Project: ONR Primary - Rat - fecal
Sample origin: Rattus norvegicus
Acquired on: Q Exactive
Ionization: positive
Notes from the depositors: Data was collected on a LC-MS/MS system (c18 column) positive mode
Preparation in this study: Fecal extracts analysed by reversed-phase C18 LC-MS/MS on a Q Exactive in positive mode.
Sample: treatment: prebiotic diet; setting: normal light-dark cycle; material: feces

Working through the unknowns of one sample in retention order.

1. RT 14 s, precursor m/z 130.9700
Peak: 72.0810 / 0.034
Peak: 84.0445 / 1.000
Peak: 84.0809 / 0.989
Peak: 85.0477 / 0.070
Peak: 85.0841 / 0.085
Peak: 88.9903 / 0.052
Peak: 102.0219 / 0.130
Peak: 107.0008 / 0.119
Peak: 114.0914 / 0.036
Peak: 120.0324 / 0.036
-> No formula scored well. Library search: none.

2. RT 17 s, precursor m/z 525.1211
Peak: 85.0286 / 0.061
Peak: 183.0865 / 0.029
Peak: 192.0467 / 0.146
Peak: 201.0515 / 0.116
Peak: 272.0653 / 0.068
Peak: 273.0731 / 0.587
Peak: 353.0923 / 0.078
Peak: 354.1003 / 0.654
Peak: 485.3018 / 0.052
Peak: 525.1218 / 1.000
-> Ion formula probably C18H30KO15+. This ion alone may not settle the call.

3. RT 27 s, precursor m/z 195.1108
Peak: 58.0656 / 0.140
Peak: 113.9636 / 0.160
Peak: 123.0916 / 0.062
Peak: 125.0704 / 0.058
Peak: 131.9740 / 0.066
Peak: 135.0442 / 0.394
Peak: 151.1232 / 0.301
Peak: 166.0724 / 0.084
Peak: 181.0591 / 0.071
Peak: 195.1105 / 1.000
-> Ion formula probably C8H16N2NaO2+. This ion alone may not settle the call.

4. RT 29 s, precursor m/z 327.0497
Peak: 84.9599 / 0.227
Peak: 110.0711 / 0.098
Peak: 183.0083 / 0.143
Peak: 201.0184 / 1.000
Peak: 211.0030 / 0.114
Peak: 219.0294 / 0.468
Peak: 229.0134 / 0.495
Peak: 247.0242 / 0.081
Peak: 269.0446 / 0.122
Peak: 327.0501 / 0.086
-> Reads as metal adduct ion.

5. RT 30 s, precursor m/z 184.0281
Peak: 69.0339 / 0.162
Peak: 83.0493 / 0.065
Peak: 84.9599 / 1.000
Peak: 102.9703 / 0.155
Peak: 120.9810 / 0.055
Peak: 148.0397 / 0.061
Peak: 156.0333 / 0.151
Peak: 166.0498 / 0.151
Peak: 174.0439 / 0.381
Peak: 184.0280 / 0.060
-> Reads as inorganic or metal-containing ion.

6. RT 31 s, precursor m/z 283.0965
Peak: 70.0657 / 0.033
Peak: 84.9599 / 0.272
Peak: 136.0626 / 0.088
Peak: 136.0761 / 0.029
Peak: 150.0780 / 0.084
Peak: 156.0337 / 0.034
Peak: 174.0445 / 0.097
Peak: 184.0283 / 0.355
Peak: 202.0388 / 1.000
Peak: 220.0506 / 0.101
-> Reads as calcium adduct ion (CaC11H19N2O4+).

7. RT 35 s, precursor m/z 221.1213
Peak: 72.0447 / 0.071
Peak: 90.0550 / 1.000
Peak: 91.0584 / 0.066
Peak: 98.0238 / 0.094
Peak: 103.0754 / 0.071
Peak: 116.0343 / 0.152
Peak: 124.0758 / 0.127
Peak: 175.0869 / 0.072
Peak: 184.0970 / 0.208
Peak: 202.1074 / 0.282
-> Likely pantothenic acid, CC(C)(CO)C(O)C(=O)NCCC(=O)O (C9H17NO5, [M+H]+). What was isolated is the M+1 isotope of that ion.

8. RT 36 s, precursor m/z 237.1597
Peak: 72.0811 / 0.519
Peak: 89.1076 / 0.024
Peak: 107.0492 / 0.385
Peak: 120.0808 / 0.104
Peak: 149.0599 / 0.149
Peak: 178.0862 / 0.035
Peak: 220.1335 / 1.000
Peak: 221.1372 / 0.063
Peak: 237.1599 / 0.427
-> [M+H]+ of C13H20N2O2; best candidate, uncertain: N-(4-aminobutyl)-3-(4-hydroxyphenyl)propanimidic acid, NCCCCNC(=O)CCc1ccc(O)cc1.
Ranked candidates for C13H20N2O2 [M+H]+: N-(4-aminobutyl)-3-(4-hydroxyphenyl)propanimidic acid, NCCCCNC(=O)CCc1ccc(O)cc1, p=0.64; N-(4-aminobutyl)-3-(2-hydroxyphenyl)propanamide, NCCCCNC(=O)CCc1ccccc1O, p=0.03; not listed, p=0.33
Assigned peaks: 72.0811 = C4H10N+ (loss of C9H11NO2); 107.0492 = C7H7O+ (loss of C6H14N2O); 120.0808 = C8H10N+ (loss of C5H11NO2); 149.0599 = C9H9O2+ (loss of C4H12N2); 220.1335 = C13H18NO2+ (loss of NH3); 237.1599 = C13H21N2O2+ (precursor)

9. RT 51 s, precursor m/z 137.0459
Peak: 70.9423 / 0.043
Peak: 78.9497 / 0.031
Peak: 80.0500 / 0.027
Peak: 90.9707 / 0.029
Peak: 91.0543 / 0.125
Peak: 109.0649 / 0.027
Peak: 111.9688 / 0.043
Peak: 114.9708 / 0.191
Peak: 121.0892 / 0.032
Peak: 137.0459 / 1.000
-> Ion formula probably C5H5N4O+. This spectrum alone may not be enough to confirm it.

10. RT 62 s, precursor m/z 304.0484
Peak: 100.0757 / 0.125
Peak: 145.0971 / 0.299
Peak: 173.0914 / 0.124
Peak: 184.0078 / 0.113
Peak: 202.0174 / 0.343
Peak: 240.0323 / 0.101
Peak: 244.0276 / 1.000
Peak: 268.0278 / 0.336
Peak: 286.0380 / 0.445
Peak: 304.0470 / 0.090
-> Likely formula C11H13NO7S ([M+H]+, ion C11H14NO7S+).
Assigned peaks: 100.0757 = C5H10NO+; 202.0174 = C7H8NO4S+ (loss of C4H6O3); 240.0323 = C10H10NO4S+ (loss of CH2O2 + H2O); 244.0276 = C9H10NO5S+ (loss of C2H4O2); 268.0278 = C11H10NO5S+ (loss of 2 H2O); 286.0380 = C11H12NO6S+ (loss of H2O); 304.0470 = C11H14NO7S+ (precursor)

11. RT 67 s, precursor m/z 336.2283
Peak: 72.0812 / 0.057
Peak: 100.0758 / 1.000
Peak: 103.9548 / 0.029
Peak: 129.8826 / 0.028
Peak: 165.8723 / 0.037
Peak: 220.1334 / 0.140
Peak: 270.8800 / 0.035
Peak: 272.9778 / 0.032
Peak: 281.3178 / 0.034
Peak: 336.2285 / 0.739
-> Ion formula probably C18H30N3O3+.
Assigned peaks: 72.0812 = C4H10N+; 100.0758 = C5H10NO+; 220.1334 = C13H18NO2+ (loss of C5H12N2O); 336.2285 = C18H30N3O3+ (precursor)

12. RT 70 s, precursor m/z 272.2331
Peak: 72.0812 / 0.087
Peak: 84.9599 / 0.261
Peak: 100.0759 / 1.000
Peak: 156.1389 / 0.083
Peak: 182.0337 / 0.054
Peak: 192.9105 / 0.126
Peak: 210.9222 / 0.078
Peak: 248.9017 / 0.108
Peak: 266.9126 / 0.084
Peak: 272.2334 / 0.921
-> Likely formula C14H29N3O2 ([M+H]+, ion C14H30N3O2+).
Ranked candidates for C14H29N3O2 [M+H]+: CCCCC(=O)NCCCCNCCCNC(C)=O (in silico), p=0.17; CCC(C)C(=O)NCCCCNCCCNC(C)=O (in silico), p=0.03; not listed, p=0.80
Assigned peaks: 72.0812 = C4H10N+; 100.0759 = C5H10NO+ (loss of C9H20N2O); 156.1389 = C9H18NO+ (loss of C5H12N2O); 272.2334 = C14H30N3O2+ (precursor)

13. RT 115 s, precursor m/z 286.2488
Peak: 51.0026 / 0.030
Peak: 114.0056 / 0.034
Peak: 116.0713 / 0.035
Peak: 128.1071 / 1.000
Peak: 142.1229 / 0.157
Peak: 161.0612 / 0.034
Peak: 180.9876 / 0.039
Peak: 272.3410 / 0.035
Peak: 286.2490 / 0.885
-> Likely formula C15H31N3O2 ([M+H]+, ion C15H32N3O2+).
Ranked candidates for C15H31N3O2 [M+H]+: CCCC(=O)NCCCCNCCCNC(=O)CCC (in silico), p=0.09; CC(C)C(=O)NCCCCNCCCNC(=O)C(C)C (in silico), p=0.06; not listed, p=0.85
Assigned peaks: 128.1071 = C7H14NO+ (loss of C8H18N2O); 142.1229 = C8H16NO+ (loss of C7H16N2O); 286.2490 = C15H32N3O2+ (precursor)

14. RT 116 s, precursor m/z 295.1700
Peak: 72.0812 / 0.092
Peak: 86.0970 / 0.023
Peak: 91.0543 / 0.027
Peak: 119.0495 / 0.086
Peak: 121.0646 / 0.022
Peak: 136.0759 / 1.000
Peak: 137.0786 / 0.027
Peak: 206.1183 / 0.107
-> Fragments with one fitting formula: 72.0812 C4H10N+. No formula scored well. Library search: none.

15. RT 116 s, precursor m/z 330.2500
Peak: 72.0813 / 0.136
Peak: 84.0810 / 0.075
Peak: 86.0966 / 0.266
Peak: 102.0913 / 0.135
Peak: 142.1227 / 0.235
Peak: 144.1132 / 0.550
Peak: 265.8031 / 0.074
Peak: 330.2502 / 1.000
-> Ion formula probably C15H32N5O3+.
Assigned peaks: 72.0813 = C4H10N+; 84.0810 = C5H10N+; 86.0966 = C5H12N+; 102.0913 = C5H12NO+; 142.1227 = C8H16NO+ (loss of C7H16N4O2); 144.1132 = C6H14N3O+ (loss of C9H18N2O2); 330.2502 = C15H32N5O3+ (precursor)

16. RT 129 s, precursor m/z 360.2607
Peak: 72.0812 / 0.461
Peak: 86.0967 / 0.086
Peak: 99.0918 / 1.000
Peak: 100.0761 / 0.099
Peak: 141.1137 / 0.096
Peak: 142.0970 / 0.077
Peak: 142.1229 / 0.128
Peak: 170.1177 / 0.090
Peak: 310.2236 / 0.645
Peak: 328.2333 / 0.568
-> Tentative formulas, best first: C16H34N5O4+ (score 0.61, explains 84%). The first would be C16H33N5O4 as [M+H]+. If C16H34N5O4+: assigned ions: 328.2333 C15H30N5O3+, 310.2236 C15H28N5O2+, 170.1177 C9H16NO2+, 142.1229 C8H16NO+, 142.0970 C6H12N3O+, 141.1137 C6H13N4+, 100.0761 C5H10NO+, 99.0918 C5H11N2+, 86.0967 C5H12N+, 72.0812 C4H10N+. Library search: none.

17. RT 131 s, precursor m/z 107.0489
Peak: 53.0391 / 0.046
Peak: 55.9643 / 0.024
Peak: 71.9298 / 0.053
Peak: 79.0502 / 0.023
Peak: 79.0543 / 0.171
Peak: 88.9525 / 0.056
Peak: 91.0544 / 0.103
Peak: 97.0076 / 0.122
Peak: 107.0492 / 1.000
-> Composition C7H7O+; not identified further.

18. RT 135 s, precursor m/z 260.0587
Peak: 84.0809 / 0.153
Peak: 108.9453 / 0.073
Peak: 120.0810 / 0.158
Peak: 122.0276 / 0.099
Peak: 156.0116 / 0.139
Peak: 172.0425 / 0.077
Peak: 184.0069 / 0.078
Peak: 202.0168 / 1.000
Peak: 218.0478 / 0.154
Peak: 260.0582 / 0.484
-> Neutral losses: C2H2O to 218.0478. Tentative formulas, best first: C10H14NO5S+ (score 0.83, explains 82%); C13H11ClN3O+ (score 0.17, explains 59%). The first would be C10H13NO5S as [M+H]+. If C10H14NO5S+: fragment formulas: 218.0478 C8H12NO4S+, 202.0168 C7H8NO4S+, 184.0069 C7H6NO3S+, 172.0425 C7H10NO2S+, 156.0116 C6H6NO2S+, 122.0276 C3H8NO2S+, 120.0810 C8H10N+, 84.0809 C5H10N+. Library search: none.

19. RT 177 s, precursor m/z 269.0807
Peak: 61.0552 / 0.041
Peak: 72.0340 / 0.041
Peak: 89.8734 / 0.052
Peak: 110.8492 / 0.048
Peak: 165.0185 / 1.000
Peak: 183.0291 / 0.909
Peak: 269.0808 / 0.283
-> Ion formula probably C16H13O4+.
Assigned peaks: 165.0185 = C8H5O4+ (loss of C8H8); 269.0808 = C16H13O4+ (precursor)

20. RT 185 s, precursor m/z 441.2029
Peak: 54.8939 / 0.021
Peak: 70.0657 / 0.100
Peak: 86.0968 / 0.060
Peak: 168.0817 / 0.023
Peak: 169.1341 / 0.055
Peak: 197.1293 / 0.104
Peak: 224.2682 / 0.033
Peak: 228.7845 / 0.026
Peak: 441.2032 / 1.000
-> Likely Diferuloyl putrescine, COc1cc(C=CC(=O)NCCCCNC(=O)C=Cc2ccc(O)c(OC)c2)ccc1O (C24H28N2O6, [M+H]+). A better scan would help confirm this.
Ranked candidates for C24H28N2O6 [M+H]+: Diferuloyl putrescine, COc1cc(C=CC(=O)NCCCCNC(=O)C=Cc2ccc(O)c(OC)c2)ccc1O, p=0.74; not listed, p=0.26
Assigned peaks: 70.0657 = C4H8N+; 86.0968 = C5H12N+; 168.0817 = C12H10N+; 169.1341 = C9H17N2O+; 197.1293 = C10H17N2O2+; 441.2032 = C24H29N2O6+ (precursor)

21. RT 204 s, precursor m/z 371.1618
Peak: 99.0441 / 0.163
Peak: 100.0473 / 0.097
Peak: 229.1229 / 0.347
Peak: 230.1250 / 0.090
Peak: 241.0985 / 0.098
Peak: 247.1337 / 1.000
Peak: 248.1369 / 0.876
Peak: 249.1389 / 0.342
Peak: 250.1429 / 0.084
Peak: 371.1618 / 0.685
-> Fragments with one fitting formula: 99.0441 C5H7O2+. No formula scored well. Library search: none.

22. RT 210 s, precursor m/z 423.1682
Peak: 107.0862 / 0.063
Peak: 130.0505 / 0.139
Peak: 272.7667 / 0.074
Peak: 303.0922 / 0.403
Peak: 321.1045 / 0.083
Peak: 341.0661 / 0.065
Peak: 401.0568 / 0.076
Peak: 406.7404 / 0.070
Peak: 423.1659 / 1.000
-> Fragments with one fitting formula: 130.0505 C5H8NO3+, 107.0862 C8H11+. No formula scored well. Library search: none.

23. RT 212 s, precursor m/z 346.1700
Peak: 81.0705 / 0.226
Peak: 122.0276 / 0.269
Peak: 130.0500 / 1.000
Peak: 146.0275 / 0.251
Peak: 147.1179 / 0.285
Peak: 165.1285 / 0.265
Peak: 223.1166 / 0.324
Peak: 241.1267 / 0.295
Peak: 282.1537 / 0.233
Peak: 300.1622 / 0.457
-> Neutral losses: CH2O2 + H2O to 282.1537. Fragments with one fitting formula: 130.0500 C5H8NO3+, 81.0705 C6H9+. No formula scored well. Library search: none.

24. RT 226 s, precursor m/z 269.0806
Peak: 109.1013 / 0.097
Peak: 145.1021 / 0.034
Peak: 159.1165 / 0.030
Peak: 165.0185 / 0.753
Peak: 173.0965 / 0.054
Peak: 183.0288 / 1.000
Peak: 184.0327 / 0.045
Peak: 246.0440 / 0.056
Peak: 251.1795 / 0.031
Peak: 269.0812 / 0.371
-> Ion formula probably C16H13O4+.

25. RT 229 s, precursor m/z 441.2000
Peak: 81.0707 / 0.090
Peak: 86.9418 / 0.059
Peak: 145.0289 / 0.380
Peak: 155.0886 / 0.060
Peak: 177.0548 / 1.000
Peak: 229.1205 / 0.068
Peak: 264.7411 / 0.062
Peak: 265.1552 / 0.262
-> Likely Diferuloyl putrescine, COc1cc(C=CC(=O)NCCCCNC(=O)C=Cc2ccc(O)c(OC)c2)ccc1O (C24H28N2O6, [M+H]+).
Ranked candidates for C24H28N2O6 [M+H]+: Diferuloyl putrescine, COc1cc(C=CC(=O)NCCCCNC(=O)C=Cc2ccc(O)c(OC)c2)ccc1O, p=0.83; not listed, p=0.17
Assigned peaks: 81.0707 = C6H9+; 145.0289 = C9H5O2+; 177.0548 = C10H9O3+ feruloyl acylium; 265.1552 = C14H21N2O3+ (piece *NCCCCNC(=O)C=Cc1ccc(O)c(OC)c1)

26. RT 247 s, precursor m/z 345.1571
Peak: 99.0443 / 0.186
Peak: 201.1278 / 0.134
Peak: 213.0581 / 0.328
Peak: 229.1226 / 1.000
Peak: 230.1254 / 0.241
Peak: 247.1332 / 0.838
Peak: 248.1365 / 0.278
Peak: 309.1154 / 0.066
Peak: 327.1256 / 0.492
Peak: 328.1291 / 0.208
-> Ion formula probably C16H26NO5S+. What was isolated is the M+1 isotope of that ion.

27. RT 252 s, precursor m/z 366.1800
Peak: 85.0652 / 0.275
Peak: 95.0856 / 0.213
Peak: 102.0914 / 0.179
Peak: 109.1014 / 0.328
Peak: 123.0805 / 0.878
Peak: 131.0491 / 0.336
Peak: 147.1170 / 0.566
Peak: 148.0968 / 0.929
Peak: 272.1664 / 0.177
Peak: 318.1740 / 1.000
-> Fragments with one fitting formula: 148.0968 C6H14NO3+, 147.1170 C11H15+, 123.0805 C8H11O+, 109.1014 C8H13+, 102.0914 C5H12NO+, 95.0856 C7H11+, 85.0652 C5H9O+. No formula scored well. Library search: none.

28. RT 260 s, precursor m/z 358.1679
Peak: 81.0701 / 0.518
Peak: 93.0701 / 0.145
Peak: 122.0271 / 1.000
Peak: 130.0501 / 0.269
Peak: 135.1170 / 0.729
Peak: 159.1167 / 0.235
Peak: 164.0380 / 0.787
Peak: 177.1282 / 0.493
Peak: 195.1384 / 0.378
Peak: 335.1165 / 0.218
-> Likely formula C17H27NO5S ([M+H]+, ion C17H28NO5S+).
Assigned peaks: 81.0701 = C6H9+; 93.0701 = C7H9+; 122.0271 = C3H8NO2S+; 130.0501 = C5H8NO3+; 135.1170 = C10H15+; 159.1167 = C12H15+ (loss of C5H13NO5S); 164.0380 = C5H10NO3S+ (loss of C12H18O2); 177.1282 = C12H17O+ (loss of C5H11NO4S); 195.1384 = C12H19O2+ (loss of C5H9NO3S)

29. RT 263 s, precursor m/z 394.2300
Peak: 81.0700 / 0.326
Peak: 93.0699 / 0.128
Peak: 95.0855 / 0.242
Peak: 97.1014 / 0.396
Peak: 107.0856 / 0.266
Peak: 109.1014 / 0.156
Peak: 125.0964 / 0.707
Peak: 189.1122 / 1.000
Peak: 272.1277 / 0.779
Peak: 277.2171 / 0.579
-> Fragments with one fitting formula: 125.0964 C8H13O+, 109.1014 C8H13+, 107.0856 C8H11+, 97.1014 C7H13+, 95.0855 C7H11+, 93.0699 C7H9+, 81.0700 C6H9+. No formula scored well. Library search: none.

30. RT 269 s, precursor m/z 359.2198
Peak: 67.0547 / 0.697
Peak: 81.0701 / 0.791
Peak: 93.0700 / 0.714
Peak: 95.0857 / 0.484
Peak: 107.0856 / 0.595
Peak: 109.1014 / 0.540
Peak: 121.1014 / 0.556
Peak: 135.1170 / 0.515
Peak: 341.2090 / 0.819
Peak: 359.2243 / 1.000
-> Neutral losses: H2O to 341.2090. Fragments with one fitting formula: 135.1170 C10H15+, 121.1014 C9H13+, 109.1014 C8H13+, 107.0856 C8H11+, 95.0857 C7H11+, 93.0700 C7H9+, 81.0701 C6H9+, 67.0547 C5H7+. Tentative formulas, best first: C20H32NaO4+ (score 0.18, explains 100%); C20H30F3O2+ (score 0.11, explains 100%). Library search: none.

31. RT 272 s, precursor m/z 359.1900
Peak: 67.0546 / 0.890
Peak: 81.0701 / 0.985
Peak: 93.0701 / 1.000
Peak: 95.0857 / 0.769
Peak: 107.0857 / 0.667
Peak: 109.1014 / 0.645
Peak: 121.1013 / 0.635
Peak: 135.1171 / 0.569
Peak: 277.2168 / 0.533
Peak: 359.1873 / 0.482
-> Fragments with one fitting formula: 135.1171 C10H15+, 121.1013 C9H13+, 109.1014 C8H13+, 107.0857 C8H11+, 95.0857 C7H11+, 93.0701 C7H9+, 81.0701 C6H9+, 67.0546 C5H7+. Tentative formulas, best first: C19H27N4OS+ (score 0.19, explains 95%); C14H31O10+ (score 0.11, explains 95%). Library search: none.

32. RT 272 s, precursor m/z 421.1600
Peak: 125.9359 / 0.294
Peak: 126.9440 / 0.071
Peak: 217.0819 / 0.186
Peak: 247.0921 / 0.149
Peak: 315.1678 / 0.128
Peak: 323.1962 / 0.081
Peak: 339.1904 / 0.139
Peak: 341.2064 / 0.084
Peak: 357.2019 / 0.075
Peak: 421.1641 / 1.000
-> No formula scored well. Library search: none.

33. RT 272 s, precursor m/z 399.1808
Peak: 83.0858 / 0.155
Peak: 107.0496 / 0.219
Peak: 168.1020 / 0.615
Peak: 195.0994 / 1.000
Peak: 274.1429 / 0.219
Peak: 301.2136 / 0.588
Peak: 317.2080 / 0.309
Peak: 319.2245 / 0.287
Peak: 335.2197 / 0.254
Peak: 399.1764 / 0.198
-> Likely formula C18H32O6S ([M+Na]+, ion C18H32NaO6S+).
Assigned peaks: 83.0858 = C6H11+; 107.0496 = C7H7O+; 195.0994 = C9H16NaO3+; 301.2136 = C18H30NaO2+ (loss of H2O4S); 317.2080 = C18H30NaO3+ (loss of H2O3S); 319.2245 = C18H32NaO3+ (loss of SO3); 335.2197 = C18H32NaO4+ (loss of O2S)

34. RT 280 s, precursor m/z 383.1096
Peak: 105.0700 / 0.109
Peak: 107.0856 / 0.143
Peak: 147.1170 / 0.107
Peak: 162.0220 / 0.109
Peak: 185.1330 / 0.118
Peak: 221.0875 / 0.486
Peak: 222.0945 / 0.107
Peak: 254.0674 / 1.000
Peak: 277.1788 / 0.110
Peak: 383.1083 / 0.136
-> Neutral losses: C5H7NO3 to 254.0674. Tentative formulas, best first: C17H23N2O4S2+ (score 0.51, explains 91%). The first would be C17H22N2O4S2 as [M+H]+. If C17H23N2O4S2+: main product ions: 254.0674 C12H16NOS2+, 222.0945 C12H16NOS+, 185.1330 C14H17+, 162.0220 C5H8NO3S+, 147.1170 C11H15+, 107.0856 C8H11+, 105.0700 C8H9+. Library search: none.
